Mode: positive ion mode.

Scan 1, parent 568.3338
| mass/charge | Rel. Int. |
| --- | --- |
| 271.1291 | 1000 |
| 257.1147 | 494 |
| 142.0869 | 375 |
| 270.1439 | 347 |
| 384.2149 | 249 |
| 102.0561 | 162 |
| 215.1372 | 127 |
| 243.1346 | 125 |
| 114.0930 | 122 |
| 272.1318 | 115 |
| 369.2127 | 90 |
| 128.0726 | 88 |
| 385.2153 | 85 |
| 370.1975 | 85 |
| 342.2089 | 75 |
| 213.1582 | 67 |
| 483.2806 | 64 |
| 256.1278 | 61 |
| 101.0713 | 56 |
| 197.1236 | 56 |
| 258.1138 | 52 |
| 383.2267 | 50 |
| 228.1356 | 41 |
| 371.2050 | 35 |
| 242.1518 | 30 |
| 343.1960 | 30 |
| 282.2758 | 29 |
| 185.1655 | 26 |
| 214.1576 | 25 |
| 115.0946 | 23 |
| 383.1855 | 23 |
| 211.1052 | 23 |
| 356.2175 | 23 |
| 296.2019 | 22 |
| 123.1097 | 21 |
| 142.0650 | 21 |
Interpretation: Formula candidates: C27H46N5O8+, score 0.08. By mass alone: 142.0869 C7H12NO2+, 101.0713 C4H9N2O+. tR 377 s.

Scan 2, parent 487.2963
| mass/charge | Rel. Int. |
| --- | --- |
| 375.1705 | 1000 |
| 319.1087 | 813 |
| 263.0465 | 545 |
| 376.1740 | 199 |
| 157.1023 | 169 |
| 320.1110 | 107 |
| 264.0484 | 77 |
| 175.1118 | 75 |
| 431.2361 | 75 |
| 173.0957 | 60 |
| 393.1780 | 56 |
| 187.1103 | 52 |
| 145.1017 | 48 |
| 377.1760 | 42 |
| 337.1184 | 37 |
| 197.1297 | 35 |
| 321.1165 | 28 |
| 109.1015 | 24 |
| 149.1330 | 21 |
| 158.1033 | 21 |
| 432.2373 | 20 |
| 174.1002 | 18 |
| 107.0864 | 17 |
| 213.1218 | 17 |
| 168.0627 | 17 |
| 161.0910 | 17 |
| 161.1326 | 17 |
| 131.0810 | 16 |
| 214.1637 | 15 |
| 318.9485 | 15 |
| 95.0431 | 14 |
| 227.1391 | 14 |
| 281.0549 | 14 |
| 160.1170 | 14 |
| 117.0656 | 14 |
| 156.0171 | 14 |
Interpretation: Tentatively CC(C)(C)c1cc2c(c(C(C)(C)C)c1)OP(=O)(O)Oc1c(cc(C(C)(C)C)cc1C(C)(C)C)C2 (C29H43O4P, [M+H]+). Estimated probability 0.56. tR 409 s.
Structure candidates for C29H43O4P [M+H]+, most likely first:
- CC(C)(C)c1cc2c(c(C(C)(C)C)c1)OP(=O)(O)Oc1c(cc(C(C)(C)C)cc1C(C)(C)C)C2 0.56
- not listed 0.44
Peak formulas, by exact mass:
- m/z 145.1017 C11H13+
- m/z 157.1023 C12H13+
- m/z 173.0957 C12H13O+
- m/z 175.1118 C12H15O+
- m/z 263.0465 C13H12O4P+
- m/z 319.1087 C17H20O4P+
- m/z 375.1705 C21H28O4P+
- m/z 431.2361 C25H36O4P+ (C4H8 lost)

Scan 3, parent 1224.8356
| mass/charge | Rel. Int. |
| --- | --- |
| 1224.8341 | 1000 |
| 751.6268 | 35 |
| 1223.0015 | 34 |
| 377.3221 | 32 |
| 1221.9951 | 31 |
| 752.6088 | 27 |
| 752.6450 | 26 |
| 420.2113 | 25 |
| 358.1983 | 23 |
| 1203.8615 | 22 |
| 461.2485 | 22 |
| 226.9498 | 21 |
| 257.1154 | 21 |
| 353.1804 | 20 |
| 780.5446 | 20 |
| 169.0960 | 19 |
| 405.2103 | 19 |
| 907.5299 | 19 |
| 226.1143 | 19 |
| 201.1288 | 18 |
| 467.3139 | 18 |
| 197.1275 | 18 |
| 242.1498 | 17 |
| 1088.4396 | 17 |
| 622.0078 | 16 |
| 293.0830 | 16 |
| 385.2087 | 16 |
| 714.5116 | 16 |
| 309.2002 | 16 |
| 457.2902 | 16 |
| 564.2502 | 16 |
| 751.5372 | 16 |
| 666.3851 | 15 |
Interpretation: Tentatively CC=CCC(C)C(O)C1C(=O)NC(CC)C(=O)N(C)CC(=O)N(C)C(C(C)CC)C(=O)NC(C(C)C)C(=O)N(C)C(CC(C)C)C(=O)NC(C)C(=O)NC(C)C(=O)N(C)C(CC(C)C)C(=O)N(C)C(CC(C)C)C(=O)N(C)C(C(C)C)C(=O)N1C or a related isomer (C62H111N11O12, [M+Na]+). This scan alone may not settle the call. Estimated probability 0.51. tR 428 s.
Peak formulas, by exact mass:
- m/z 242.1498 C11H20N3O3+
- m/z 1224.8341 precursor

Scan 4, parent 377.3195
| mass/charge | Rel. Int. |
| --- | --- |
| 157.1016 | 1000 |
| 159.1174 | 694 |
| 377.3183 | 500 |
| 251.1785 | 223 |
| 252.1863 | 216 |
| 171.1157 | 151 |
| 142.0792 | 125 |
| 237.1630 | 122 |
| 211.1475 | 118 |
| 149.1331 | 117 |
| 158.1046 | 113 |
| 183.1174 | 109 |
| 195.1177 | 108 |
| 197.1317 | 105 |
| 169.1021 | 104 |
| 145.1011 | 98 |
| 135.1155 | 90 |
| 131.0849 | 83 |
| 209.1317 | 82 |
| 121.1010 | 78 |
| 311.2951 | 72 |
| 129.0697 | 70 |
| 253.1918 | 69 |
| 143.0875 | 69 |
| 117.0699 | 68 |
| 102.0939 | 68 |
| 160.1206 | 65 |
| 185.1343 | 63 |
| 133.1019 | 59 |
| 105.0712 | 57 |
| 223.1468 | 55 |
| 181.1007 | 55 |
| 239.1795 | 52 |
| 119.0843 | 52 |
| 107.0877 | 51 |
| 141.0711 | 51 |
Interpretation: Formula candidates: C28H41+, score 0.73. Assuming C28H41+: fragment formulas: 251.1785 C19H23+, 239.1795 C18H23+, 237.1630 C18H21+, 211.1475 C16H19+, 209.1317 C16H17+, 197.1317 C15H17+, 195.1177 C15H15+, 183.1174 C14H15+, 181.1007 C14H13+, 169.1021 C13H13+, 159.1174 C12H15+, 157.1016 C12H13+, 149.1331 C11H17+, 145.1011 C11H13+, 141.0711 C11H9+, 133.1019 C10H13+, 131.0849 C10H11+, 129.0697 C10H9+, 121.1010 C9H13+, 117.0699 C9H9+. tR 429 s.

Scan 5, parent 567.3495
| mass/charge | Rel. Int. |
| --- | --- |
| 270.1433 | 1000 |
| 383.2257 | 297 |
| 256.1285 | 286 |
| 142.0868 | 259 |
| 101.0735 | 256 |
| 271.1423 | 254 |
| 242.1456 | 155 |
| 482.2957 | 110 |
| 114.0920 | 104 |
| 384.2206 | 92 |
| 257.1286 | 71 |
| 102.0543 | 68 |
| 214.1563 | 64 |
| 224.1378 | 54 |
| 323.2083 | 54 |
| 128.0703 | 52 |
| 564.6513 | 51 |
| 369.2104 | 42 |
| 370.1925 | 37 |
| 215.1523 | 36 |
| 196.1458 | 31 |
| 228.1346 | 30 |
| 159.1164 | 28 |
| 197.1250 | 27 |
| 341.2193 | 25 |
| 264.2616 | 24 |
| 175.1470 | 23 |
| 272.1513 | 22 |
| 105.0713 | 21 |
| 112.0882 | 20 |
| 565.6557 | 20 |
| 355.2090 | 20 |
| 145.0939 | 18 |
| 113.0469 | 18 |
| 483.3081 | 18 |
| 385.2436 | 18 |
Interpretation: By mass alone: 142.0868 C7H12NO2+, 114.0920 C6H12NO+, 102.0543 C4H8NO2+. tR 382 s.

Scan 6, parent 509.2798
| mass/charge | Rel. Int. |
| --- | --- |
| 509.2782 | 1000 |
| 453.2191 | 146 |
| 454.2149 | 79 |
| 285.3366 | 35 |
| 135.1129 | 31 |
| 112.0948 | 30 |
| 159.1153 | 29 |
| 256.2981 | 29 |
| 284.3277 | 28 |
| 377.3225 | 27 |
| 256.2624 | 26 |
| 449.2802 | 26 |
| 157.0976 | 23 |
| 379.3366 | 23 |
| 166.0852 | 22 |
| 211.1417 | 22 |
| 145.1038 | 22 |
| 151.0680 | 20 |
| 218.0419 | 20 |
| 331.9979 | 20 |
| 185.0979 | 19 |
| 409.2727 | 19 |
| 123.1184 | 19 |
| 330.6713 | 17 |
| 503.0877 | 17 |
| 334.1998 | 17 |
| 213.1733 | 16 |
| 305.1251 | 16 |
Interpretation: Ion formula probably C29H43NaO4P+. Another ion of the same compound would help confirm this. tR 410 s.

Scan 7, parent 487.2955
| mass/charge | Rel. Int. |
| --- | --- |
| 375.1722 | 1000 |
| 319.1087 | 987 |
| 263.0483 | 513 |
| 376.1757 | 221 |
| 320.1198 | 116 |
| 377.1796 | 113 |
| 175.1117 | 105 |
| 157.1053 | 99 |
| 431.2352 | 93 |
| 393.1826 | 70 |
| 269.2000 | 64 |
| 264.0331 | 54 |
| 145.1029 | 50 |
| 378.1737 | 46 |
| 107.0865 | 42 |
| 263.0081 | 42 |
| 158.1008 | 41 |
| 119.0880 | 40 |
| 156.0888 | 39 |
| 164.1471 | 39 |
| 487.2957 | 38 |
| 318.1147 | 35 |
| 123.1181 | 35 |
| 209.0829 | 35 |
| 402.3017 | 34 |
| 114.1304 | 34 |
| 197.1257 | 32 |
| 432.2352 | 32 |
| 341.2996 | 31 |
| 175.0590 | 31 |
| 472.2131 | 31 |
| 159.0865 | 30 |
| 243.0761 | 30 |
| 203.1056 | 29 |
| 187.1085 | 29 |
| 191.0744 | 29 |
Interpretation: Tentatively CC(C)(C)c1cc2c(c(C(C)(C)C)c1)OP(=O)(O)Oc1c(cc(C(C)(C)C)cc1C(C)(C)C)C2 (C29H43O4P, [M+H]+). Estimated probability 0.55. tR 412 s.
Structure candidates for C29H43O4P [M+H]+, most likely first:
- CC(C)(C)c1cc2c(c(C(C)(C)C)c1)OP(=O)(O)Oc1c(cc(C(C)(C)C)cc1C(C)(C)C)C2 0.55
- not listed 0.45
Peak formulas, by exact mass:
- m/z 107.0865 C8H11+
- m/z 175.1117 C12H15O+
- m/z 319.1087 C17H20O4P+
- m/z 375.1722 C21H28O4P+
- m/z 431.2352 C25H36O4P+ (C4H8 lost)
- m/z 487.2957 precursor

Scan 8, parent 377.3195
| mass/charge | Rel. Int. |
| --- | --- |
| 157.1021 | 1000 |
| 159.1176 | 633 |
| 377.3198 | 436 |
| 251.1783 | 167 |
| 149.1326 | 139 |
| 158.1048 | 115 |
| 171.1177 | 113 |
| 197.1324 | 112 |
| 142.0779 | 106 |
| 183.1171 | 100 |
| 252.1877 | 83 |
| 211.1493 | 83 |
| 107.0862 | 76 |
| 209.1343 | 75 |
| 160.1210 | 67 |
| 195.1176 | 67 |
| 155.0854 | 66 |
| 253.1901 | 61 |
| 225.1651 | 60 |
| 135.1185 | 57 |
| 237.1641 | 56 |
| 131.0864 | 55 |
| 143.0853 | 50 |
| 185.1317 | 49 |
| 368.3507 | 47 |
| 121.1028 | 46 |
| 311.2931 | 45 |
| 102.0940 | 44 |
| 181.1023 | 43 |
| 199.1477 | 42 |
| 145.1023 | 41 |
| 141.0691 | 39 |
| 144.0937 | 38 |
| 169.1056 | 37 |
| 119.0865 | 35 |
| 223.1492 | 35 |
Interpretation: Ion formula probably C28H41+. Estimated probability 0.75. tR 431 s.
Peak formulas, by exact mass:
- m/z 107.0862 C8H11+
- m/z 131.0864 C10H11+
- m/z 142.0779 C11H10+•
- m/z 143.0853 C11H11+
- m/z 145.1023 C11H13+
- m/z 149.1326 C11H17+
- m/z 155.0854 C12H11+
- m/z 157.1021 C12H13+
- m/z 159.1176 C12H15+
- m/z 171.1177 C13H15+
- m/z 181.1023 C14H13+
- m/z 183.1171 C14H15+
- m/z 195.1176 C15H15+
- m/z 197.1324 C15H17+
- m/z 199.1477 C15H19+
- m/z 211.1493 C16H19+
- m/z 225.1651 C17H21+
- m/z 237.1641 C18H21+
- m/z 377.3198 precursor

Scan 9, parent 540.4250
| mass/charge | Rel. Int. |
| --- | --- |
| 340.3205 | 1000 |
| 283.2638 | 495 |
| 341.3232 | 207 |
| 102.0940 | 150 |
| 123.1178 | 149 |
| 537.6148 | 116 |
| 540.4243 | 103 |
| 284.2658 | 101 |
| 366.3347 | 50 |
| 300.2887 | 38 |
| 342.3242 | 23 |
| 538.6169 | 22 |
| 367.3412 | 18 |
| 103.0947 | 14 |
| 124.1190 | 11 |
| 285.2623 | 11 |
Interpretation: Likely formula C31H57NO6 ([M+H]+, ion C31H58NO6+). Likely class: Fatty Acyls. Estimated probability 0.81. tR 407 s.
Structure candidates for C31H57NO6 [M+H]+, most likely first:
- CCCCCCCCCCCCCCCC(=O)OCCN1C(C)(C)CC(OC(=O)CCC(=O)O)CC1(C)C (in silico) 0.23
- not listed 0.77
Peak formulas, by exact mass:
- m/z 123.1178 C9H15+
- m/z 283.2638 C18H35O2+
- m/z 340.3205 C21H42NO2+
- m/z 540.4243 precursor

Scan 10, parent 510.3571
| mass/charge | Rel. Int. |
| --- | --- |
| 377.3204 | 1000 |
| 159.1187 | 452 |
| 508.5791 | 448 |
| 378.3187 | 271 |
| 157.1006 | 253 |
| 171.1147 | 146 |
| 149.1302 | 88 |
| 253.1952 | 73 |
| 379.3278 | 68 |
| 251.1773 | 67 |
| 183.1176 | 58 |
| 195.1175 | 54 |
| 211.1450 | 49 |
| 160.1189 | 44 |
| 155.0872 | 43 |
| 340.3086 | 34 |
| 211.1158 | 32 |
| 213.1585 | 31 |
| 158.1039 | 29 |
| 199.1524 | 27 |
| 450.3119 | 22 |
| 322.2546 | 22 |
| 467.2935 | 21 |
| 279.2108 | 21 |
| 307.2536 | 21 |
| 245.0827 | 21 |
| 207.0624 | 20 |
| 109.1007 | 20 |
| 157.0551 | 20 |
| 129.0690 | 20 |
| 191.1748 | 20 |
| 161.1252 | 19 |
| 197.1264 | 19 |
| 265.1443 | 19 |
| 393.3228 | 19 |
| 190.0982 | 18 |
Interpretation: Ion formula probably C32H48NO4+. This scan alone may not settle the call. tR 405 s.

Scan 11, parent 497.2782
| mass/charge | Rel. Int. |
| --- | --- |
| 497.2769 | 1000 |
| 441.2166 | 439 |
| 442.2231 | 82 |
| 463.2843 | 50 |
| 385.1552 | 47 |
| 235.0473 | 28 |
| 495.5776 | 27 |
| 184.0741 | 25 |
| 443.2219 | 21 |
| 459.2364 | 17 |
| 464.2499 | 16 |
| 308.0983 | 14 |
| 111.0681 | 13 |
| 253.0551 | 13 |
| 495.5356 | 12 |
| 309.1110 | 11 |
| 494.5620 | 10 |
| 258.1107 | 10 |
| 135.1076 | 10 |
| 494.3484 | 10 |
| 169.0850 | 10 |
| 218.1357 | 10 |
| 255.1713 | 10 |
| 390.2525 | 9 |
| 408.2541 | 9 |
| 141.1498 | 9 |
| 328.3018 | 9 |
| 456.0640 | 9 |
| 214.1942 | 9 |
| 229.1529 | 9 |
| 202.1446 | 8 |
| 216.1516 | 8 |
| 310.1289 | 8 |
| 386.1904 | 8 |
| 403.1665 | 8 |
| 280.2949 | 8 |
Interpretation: Likely formula C28H43O4P ([M+Na]+, ion C28H43NaO4P+). Likely class: Organic phosphoric acids and derivatives. Another ion of the same compound would help confirm this. Estimated probability 0.84. tR 423 s.
Peak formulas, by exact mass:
- m/z 385.1552 C20H27NaO4P+
- m/z 441.2166 C24H35NaO4P+ (C4H8 lost)
- m/z 442.2231 C24H36NaO4P+•
- m/z 497.2769 precursor

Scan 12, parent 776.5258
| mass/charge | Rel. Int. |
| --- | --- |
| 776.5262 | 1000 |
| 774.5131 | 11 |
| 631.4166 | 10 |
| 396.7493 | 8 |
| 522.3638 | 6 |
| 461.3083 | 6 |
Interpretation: Ion formula probably C38H71N7NaO8+. Another ion of the same compound would help confirm this. Estimated probability 0.85. tR 360 s.

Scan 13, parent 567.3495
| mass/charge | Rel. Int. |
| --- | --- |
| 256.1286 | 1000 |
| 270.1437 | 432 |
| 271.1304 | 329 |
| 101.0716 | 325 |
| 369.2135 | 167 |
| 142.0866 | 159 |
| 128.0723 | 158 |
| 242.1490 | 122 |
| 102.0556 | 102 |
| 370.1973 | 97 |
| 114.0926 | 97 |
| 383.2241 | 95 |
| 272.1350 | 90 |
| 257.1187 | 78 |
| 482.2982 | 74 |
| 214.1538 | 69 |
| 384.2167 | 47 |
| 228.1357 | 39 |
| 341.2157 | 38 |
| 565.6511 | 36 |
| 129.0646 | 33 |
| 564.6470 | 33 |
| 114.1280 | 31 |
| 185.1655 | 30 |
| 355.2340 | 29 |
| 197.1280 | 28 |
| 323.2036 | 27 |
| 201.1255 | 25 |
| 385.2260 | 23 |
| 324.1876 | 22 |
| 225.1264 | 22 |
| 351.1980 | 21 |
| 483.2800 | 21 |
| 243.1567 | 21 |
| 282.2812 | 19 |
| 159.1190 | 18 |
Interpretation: By mass alone: 142.0866 C7H12NO2+, 102.0556 C4H8NO2+, 101.0716 C4H9N2O+. tR 384 s.

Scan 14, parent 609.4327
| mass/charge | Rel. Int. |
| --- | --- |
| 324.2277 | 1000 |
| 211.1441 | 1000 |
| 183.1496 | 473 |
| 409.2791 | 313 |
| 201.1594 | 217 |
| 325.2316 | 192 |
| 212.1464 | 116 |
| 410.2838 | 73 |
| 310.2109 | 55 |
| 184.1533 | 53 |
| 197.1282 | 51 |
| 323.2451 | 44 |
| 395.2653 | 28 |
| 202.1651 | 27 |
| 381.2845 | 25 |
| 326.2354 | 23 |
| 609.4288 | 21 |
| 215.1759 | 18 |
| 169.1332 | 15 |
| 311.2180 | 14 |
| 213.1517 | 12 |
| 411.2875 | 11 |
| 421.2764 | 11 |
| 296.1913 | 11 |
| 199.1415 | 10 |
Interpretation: Likely formula C31H56N6O6 ([M+H]+, ion C31H57N6O6+). Estimated probability 0.82. tR 351 s.
Structure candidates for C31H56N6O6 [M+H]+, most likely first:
- CCC(C)C(NC(=O)C1CCCN1)C(=O)NC(CC(C)C)C(=O)NC(C)(C)C(=O)N1CCCC1C(=O)NC(CO)C(C)C 0.13
- not listed 0.87
Peak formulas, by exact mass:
- m/z 183.1496 C10H19N2O+
- m/z 197.1282 C10H17N2O2+
- m/z 201.1594 C10H21N2O2+
- m/z 211.1441 C11H19N2O2+
- m/z 324.2277 C17H30N3O3+
- m/z 409.2791 C16H37N6O6+
- m/z 609.4288 precursor

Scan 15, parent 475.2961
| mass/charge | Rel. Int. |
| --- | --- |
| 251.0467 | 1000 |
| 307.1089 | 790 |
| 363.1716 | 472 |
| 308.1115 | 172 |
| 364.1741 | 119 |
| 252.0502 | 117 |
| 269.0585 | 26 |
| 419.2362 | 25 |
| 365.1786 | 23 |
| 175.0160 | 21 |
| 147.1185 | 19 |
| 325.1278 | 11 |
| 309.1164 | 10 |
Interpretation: Likely formula C28H43O4P ([M+H]+, ion C28H44O4P+). Estimated probability 0.90. tR 421 s.
Structure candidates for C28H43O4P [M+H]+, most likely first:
- bis(2,4-ditert-butylphenyl) hydrogen phosphate, CC(C)(C)c1ccc(OP(=O)(O)Oc2ccc(C(C)(C)C)cc2C(C)(C)C)c(C(C)(C)C)c1 0.30
- bis(2,6-ditert-butylphenyl) hydrogen phosphate, CC(C)(C)c1cccc(C(C)(C)C)c1OP(=O)(O)Oc1c(C(C)(C)C)cccc1C(C)(C)C 0.07
- CC(C)(C)CC(C)(C)c1ccc(OP(=O)(O)Oc2ccc(C(C)(C)CC(C)(C)C)cc2)cc1 0.04
- bis(3,5-ditert-butylphenyl) hydrogen phosphate, CC(C)(C)c1cc(OP(=O)(O)Oc2cc(C(C)(C)C)cc(C(C)(C)C)c2)cc(C(C)(C)C)c1 0.03
- not listed 0.56
Peak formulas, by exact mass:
- m/z 251.0467 C12H12O4P+
- m/z 307.1089 C16H20O4P+
- m/z 363.1716 C20H28O4P+

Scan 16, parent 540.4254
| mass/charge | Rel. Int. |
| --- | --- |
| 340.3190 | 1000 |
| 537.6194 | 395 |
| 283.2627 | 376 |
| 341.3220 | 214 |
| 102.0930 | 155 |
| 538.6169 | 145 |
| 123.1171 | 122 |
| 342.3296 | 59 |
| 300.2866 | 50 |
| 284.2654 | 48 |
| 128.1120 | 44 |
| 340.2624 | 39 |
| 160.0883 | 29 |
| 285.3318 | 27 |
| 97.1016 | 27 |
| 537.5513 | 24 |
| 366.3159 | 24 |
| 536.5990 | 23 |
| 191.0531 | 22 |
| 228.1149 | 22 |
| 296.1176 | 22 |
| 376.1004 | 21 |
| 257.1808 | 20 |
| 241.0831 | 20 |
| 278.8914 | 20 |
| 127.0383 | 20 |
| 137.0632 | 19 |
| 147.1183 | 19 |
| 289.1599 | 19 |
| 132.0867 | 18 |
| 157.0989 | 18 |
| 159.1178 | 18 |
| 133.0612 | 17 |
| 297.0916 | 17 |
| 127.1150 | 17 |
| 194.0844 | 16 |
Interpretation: Ion formula probably C31H58NO6+. This scan alone may not settle the call. tR 409 s.

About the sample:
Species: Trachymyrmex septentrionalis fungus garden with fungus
Acquired on: maXis
Strain: JKS1884
Method: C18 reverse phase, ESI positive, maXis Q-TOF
Material: fungus garden
Extract: dichloromethane-methanol 2:1
Project: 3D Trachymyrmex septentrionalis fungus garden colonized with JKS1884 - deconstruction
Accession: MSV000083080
